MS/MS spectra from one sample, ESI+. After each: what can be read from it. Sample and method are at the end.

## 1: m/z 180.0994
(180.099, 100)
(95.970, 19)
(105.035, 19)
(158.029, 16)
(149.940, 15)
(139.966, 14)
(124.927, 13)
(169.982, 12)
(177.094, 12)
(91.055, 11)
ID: Best ion formula, uncertain: C8H15NNaO2+. This ion alone may not settle the call. Much of the strong signal is not assigned to this ion. Elutes at 2.1 min.

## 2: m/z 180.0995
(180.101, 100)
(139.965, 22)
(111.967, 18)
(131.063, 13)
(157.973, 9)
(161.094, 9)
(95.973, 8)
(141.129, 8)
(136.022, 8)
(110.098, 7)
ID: Best ion formula, uncertain: C8H15NNaO2+. This ion alone may not settle the call. Elutes at 2.2 min.

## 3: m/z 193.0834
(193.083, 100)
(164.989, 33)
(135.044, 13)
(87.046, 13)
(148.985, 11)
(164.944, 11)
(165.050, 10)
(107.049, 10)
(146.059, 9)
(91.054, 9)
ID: Unassigned. Elutes at 2.2 min.

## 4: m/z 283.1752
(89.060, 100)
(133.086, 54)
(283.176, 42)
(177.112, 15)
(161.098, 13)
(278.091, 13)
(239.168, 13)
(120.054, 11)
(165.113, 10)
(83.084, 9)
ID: Tentatively Hexaethylene glycol, OCCOCCOCCOCCOCCOCCO (C12H26O7, [M+H]+). Confidence 0.58. Elutes at 2.2 min.
Ranked candidates for C12H26O7 [M+H]+: Hexaethylene glycol, OCCOCCOCCOCCOCCOCCO 58%; other 42%
Peaks: 89.060: C4H9O2+; 133.086: C6H13O3+; 165.113: C7H17O4+; 177.112: C8H17O4+; 283.176: C12H27O7+ precursor

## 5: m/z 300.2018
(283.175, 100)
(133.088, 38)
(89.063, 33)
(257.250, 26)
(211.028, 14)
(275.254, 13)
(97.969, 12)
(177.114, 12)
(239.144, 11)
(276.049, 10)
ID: Best ion formula, uncertain: C12H30NO7+. Confidence 0.68. Elutes at 2.2 min.
Ranked candidates for C12H26O7 [M+NH4]+: Hexaethylene glycol, OCCOCCOCCOCCOCCOCCO 30%; COC(COCCOCCOCC(OC)OC)OC 5%; other 65%
Peaks: 133.088: C9H11N+•; 283.175: C12H27O7+ loss of NH3

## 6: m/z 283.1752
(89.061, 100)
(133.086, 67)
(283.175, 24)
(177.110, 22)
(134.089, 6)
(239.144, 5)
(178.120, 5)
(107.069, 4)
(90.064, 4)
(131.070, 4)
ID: Tentatively Hexaethylene glycol, OCCOCCOCCOCCOCCOCCO (C12H26O7, [M+H]+). A better scan would help confirm this. Confidence 0.54. Elutes at 2.2 min.
Ranked candidates for C12H26O7 [M+H]+: Hexaethylene glycol, OCCOCCOCCOCCOCCOCCO 54%; other 46%
Peaks: 89.061: C4H9O2+; 133.086: C6H13O3+; 283.175: C12H27O7+ precursor

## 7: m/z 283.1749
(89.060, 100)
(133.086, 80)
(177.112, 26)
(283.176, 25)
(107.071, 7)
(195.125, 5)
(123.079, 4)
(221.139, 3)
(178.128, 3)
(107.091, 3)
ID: [M+H]+ of C12H26O7, probably Hexaethylene glycol, OCCOCCOCCOCCOCCOCCO. Class: Organooxygen compounds. Confidence 0.81. Elutes at 2.3 min.
Ranked candidates for C12H26O7 [M+H]+: Hexaethylene glycol, OCCOCCOCCOCCOCCOCCO 81%; other 19%
Peaks: 89.060: C4H9O2+ from *CCOCCO; 107.071: C4H11O3+ from *OCCOCCO; 133.086: C6H13O3+ from *CCOCCOCCO; 177.112: C8H17O4+ from *CCOCCOCCOCCO; 283.176: C12H27O7+ precursor

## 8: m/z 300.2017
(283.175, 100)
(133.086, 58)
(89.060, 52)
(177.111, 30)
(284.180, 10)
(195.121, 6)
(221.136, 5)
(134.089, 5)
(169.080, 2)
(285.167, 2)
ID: Tentatively Hexaethylene glycol, OCCOCCOCCOCCOCCOCCO (C12H26O7, [M+NH4]+). A better scan would help confirm this. Confidence 0.54. Elutes at 2.3 min.
Ranked candidates for C12H26O7 [M+NH4]+: Hexaethylene glycol, OCCOCCOCCOCCOCCOCCO 54%; other 46%
Peaks: 89.060: C4H9O2+; 133.086: C6H13O3+; 283.175: C12H27O7+ loss of NH3

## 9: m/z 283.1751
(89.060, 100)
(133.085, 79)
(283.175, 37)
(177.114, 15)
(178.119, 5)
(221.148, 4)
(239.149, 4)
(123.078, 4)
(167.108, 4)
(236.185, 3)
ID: Tentatively Hexaethylene glycol, OCCOCCOCCOCCOCCOCCO (C12H26O7, [M+H]+). A better scan would help confirm this. Confidence 0.54. Elutes at 2.3 min.
Ranked candidates for C12H26O7 [M+H]+: Hexaethylene glycol, OCCOCCOCCOCCOCCOCCO 54%; other 46%
Peaks: 89.060: C4H9O2+; 133.085: C6H13O3+; 239.149: C10H23O6+ loss of C2H4O; 283.175: C12H27O7+ precursor

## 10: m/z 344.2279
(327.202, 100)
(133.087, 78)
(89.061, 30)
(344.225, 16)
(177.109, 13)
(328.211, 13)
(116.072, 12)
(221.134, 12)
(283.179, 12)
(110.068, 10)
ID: Tentatively heptaethylene glycol, OCCOCCOCCOCCOCCOCCOCCO (C14H30O8, [M+NH4]+). Confidence 0.58. Elutes at 2.3 min.
Ranked candidates for C14H30O8 [M+NH4]+: heptaethylene glycol, OCCOCCOCCOCCOCCOCCOCCO 58%; other 42%
Peaks: 133.087: C6H13O3+; 327.202: C14H31O8+ loss of NH3; 344.225: C14H34NO8+ precursor

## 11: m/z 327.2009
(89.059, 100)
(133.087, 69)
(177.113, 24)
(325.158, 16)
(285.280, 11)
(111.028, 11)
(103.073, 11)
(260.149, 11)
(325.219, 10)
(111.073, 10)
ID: Tentatively heptaethylene glycol, OCCOCCOCCOCCOCCOCCOCCO (C14H30O8, [M+H]+). Confidence 0.58. Elutes at 2.3 min.
Ranked candidates for C14H30O8 [M+H]+: heptaethylene glycol, OCCOCCOCCOCCOCCOCCOCCO 58%; other 42%
Peaks: 89.059: C4H9O2+; 133.087: C6H13O3+; 177.113: C8H17O4+

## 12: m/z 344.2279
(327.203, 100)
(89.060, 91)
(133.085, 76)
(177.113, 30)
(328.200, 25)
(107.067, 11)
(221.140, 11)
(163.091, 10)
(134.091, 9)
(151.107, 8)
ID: Ion formula C14H34NO8+; adduct and structure open. A better scan would help confirm this. Elutes at 2.3 min.

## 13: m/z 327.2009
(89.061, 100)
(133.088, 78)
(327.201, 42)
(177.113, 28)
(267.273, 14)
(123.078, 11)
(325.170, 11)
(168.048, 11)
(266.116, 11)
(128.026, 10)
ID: Best ion formula, uncertain: C14H31O8+. Elutes at 2.3 min.

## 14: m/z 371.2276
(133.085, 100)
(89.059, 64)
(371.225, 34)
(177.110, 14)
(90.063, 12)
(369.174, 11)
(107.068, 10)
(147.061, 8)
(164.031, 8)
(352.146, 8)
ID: Ion formula C16H35O9+; adduct and structure open. A better scan would help confirm this. Confidence 0.92. Elutes at 2.3 min.
Peaks: 89.059: C4H9O2+; 133.085: C6H13O3+; 371.225: C16H35O9+ precursor

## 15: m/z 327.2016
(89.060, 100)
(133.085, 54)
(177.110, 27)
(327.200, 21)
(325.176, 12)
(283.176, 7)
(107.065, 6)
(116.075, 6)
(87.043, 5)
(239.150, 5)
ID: heptaethylene glycol, OCCOCCOCCOCCOCCOCCOCCO; C14H30O8, [M+H]+. No standard was run. Class: Organooxygen compounds. A better scan would help confirm this. Confidence 0.93. Elutes at 2.3 min.
Ranked candidates for C14H30O8 [M+H]+: heptaethylene glycol, OCCOCCOCCOCCOCCOCCOCCO 93%; other 7%
Peaks: 89.060: C4H9O2+ from *CCOCCO; 133.085: C6H13O3+ from *CCOCCOCCO; 327.200: C14H31O8+ precursor

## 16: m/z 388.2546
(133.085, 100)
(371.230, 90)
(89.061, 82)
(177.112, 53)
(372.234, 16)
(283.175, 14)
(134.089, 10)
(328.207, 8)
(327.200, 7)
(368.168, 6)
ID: Best ion formula, uncertain: C16H38NO9+. A better scan would help confirm this. Elutes at 2.3 min.

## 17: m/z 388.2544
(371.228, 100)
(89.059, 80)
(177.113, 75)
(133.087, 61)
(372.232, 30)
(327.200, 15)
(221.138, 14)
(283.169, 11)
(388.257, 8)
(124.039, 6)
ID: [M+NH4]+ of C16H34O9, probably Octaethylene glycol, OCCOCCOCCOCCOCCOCCOCCOCCO. A better scan would help confirm this. Confidence 0.79. Elutes at 2.3 min.
Ranked candidates for C16H34O9 [M+NH4]+: Octaethylene glycol, OCCOCCOCCOCCOCCOCCOCCOCCO 79%; other 21%
Peaks: 89.059: C4H9O2+ from *CCOCCO; 133.087: C6H13O3+ from *CCOCCOCCO; 177.113: C8H17O4+ from *CCOCCOCCOCCO; 327.200: C14H31O8+ from *OCCOCCOCCOCCOCCOCCOCCO; 371.228: C16H35O9+ loss of NH3; 388.257: C16H38NO9+ precursor

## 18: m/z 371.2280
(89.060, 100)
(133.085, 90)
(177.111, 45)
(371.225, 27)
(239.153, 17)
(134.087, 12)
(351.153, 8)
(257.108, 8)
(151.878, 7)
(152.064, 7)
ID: Ion formula C16H35O9+; adduct and structure open. A better scan would help confirm this. Elutes at 2.4 min.

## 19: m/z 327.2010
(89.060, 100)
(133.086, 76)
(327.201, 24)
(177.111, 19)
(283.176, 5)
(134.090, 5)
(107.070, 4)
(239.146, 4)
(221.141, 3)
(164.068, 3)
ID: heptaethylene glycol, OCCOCCOCCOCCOCCOCCOCCO; C14H30O8, [M+H]+. No standard was run. Class: Organooxygen compounds. A better scan would help confirm this. Confidence 0.93. Elutes at 2.4 min.
Ranked candidates for C14H30O8 [M+H]+: heptaethylene glycol, OCCOCCOCCOCCOCCOCCOCCO 93%; other 7%
Peaks: 89.060: C4H9O2+ from *CCOCCO; 107.070: C4H11O3+ from *OCCOCCO; 133.086: C6H13O3+ from *CCOCCOCCO; 177.111: C8H17O4+ from *CCOCCOCCOCCO; 283.176: C12H27O7+ loss of C2H4O; 327.201: C14H31O8+ precursor

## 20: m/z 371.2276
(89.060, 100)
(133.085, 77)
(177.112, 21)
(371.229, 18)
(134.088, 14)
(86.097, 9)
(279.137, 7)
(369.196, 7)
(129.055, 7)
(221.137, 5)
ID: [M+H]+ of C16H34O9, probably Octaethylene glycol, OCCOCCOCCOCCOCCOCCOCCOCCO. Class: Organooxygen compounds. Confidence 0.85. Elutes at 2.4 min.
Ranked candidates for C16H34O9 [M+H]+: Octaethylene glycol, OCCOCCOCCOCCOCCOCCOCCOCCO 85%; other 15%
Peaks: 89.060: C4H9O2+ from *CCOCCO; 129.055: C6H9O3+; 133.085: C6H13O3+ from *CCOCCOCCO; 177.112: C8H17O4+ from *CCOCCOCCOCCO; 371.229: C16H35O9+ precursor

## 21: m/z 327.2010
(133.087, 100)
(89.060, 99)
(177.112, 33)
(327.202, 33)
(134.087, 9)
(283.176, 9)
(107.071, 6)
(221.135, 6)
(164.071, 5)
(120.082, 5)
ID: Ion formula C14H31O8+; adduct and structure open. Class: Organooxygen compounds. A better scan would help confirm this. Confidence 0.98. Elutes at 2.4 min.
Peaks: 89.060: C4H9O2+; 107.071: C4H11O3+; 177.112: C8H17O4+; 327.202: C14H31O8+ precursor

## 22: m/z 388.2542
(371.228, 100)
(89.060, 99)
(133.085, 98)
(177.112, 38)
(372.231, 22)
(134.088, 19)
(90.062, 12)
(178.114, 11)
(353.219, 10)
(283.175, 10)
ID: [M+NH4]+ of C16H34O9, probably Octaethylene glycol, OCCOCCOCCOCCOCCOCCOCCOCCO. Class: Organooxygen compounds. Confidence 0.87. Elutes at 2.4 min.
Ranked candidates for C16H34O9 [M+NH4]+: Octaethylene glycol, OCCOCCOCCOCCOCCOCCOCCOCCO 87%; other 13%
Peaks: 89.060: C4H9O2+ from *CCOCCO; 133.085: C6H13O3+ from *CCOCCOCCO; 177.112: C8H17O4+ from *CCOCCOCCOCCO; 283.175: C12H27O7+ from *OCCOCCOCCOCCOCCOCCO; 371.228: C16H35O9+ loss of NH3

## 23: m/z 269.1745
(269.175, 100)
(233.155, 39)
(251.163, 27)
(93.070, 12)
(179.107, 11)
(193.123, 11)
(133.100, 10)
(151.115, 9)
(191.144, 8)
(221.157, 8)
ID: Ion formula C15H25O4+; adduct and structure open. Elutes at 2.4 min.

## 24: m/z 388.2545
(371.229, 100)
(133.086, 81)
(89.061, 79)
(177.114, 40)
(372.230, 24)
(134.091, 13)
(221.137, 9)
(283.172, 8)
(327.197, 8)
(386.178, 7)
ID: Best ion formula, uncertain: C16H38NO9+. A better scan would help confirm this. Elutes at 2.4 min.

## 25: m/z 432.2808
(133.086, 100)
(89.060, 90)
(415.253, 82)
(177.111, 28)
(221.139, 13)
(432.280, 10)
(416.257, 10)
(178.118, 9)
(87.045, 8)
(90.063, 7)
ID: [M+NH4]+ of C18H38O10, probably Nonaethylene glycol, OCCOCCOCCOCCOCCOCCOCCOCCOCCO. Class: Organooxygen compounds. Confidence 0.85. Elutes at 2.4 min.
Ranked candidates for C18H38O10 [M+NH4]+: Nonaethylene glycol, OCCOCCOCCOCCOCCOCCOCCOCCOCCO 85%; other 15%
Peaks: 87.045: C4H7O2+; 89.060: C4H9O2+ from *CCOCCO; 133.086: C6H13O3+ from *CCOCCOCCO; 415.253: C18H39O10+ loss of NH3; 432.280: C18H42NO10+ precursor

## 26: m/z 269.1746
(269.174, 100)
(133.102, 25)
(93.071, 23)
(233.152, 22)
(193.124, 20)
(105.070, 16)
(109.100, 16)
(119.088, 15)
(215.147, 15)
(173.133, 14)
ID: Best ion formula, uncertain: C15H25O4+. Elutes at 2.4 min.

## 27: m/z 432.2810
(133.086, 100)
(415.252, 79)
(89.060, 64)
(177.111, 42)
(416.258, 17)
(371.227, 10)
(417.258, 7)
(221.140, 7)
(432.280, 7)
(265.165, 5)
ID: [M+NH4]+ of C18H38O10, probably Nonaethylene glycol, OCCOCCOCCOCCOCCOCCOCCOCCOCCO. Class: Organooxygen compounds. Confidence 0.84. Elutes at 2.4 min.
Ranked candidates for C18H38O10 [M+NH4]+: Nonaethylene glycol, OCCOCCOCCOCCOCCOCCOCCOCCOCCO 84%; other 16%
Peaks: 89.060: C4H9O2+ from *CCOCCO; 133.086: C6H13O3+ from *CCOCCOCCO; 371.227: C16H35O9+ from *OCCOCCOCCOCCOCCOCCOCCOCCO; 432.280: C18H42NO10+ precursor

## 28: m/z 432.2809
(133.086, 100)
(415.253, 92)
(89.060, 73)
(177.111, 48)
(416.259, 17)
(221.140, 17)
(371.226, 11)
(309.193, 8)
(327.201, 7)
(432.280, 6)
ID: [M+NH4]+ of C18H38O10, probably Nonaethylene glycol, OCCOCCOCCOCCOCCOCCOCCOCCOCCO. Class: Organooxygen compounds. Confidence 0.85. Elutes at 2.4 min.
Ranked candidates for C18H38O10 [M+NH4]+: Nonaethylene glycol, OCCOCCOCCOCCOCCOCCOCCOCCOCCO 85%; other 15%
Peaks: 89.060: C4H9O2+ from *CCOCCO; 133.086: C6H13O3+ from *CCOCCOCCO; 177.111: C8H17O4+ from *CCOCCOCCOCCO; 327.201: C14H31O8+ from *OCCOCCOCCOCCOCCOCCOCCO; 371.226: C16H35O9+ from *OCCOCCOCCOCCOCCOCCOCCOCCO; 415.253: C18H39O10+ loss of NH3; 432.280: C18H42NO10+ precursor

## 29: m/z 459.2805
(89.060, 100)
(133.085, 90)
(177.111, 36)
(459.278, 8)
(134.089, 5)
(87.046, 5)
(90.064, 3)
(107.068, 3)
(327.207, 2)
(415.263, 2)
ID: [M+H]+ of C20H42O11, probably decaethylene glycol, OCCOCCOCCOCCOCCOCCOCCOCCOCCOCCO. Class: Organooxygen compounds. Confidence 0.89. Elutes at 2.5 min.
Ranked candidates for C20H42O11 [M+H]+: decaethylene glycol, OCCOCCOCCOCCOCCOCCOCCOCCOCCOCCO 89%; other 11%
Peaks: 89.060: C4H9O2+ from *CCOCCO; 133.085: C6H13O3+ from *CCOCCOCCO; 177.111: C8H17O4+ from *CCOCCOCCOCCO; 459.278: C20H43O11+ precursor

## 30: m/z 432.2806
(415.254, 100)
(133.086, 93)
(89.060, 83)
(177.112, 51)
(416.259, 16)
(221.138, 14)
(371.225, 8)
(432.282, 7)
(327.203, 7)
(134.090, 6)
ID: [M+NH4]+ of C18H38O10, probably Nonaethylene glycol, OCCOCCOCCOCCOCCOCCOCCOCCOCCO. Class: Organooxygen compounds. Confidence 0.86. Elutes at 2.5 min.
Ranked candidates for C18H38O10 [M+NH4]+: Nonaethylene glycol, OCCOCCOCCOCCOCCOCCOCCOCCOCCO 86%; other 14%
Peaks: 89.060: C4H9O2+ from *CCOCCO; 133.086: C6H13O3+ from *CCOCCOCCO; 177.112: C8H17O4+ from *CCOCCOCCOCCO; 221.138: C10H21O5+ from *CCOCCOCCOCCOCCO; 415.254: C18H39O10+ loss of NH3; 432.282: C18H42NO10+ precursor

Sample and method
Organism: Homo sapiens
MS platform: maXis
Preparation in this study: Fecal swabs extracted in 90% ethanol with sonication, dried and resuspended; reverse-phase C18 UHPLC with water/acetonitrile and 0.1% formic acid, Bruker Impact HD qTOF, data-dependent MS/MS.
Extract: 90% ethanol
Material: feces (swab extract)
Data set: AMG 500 09202016
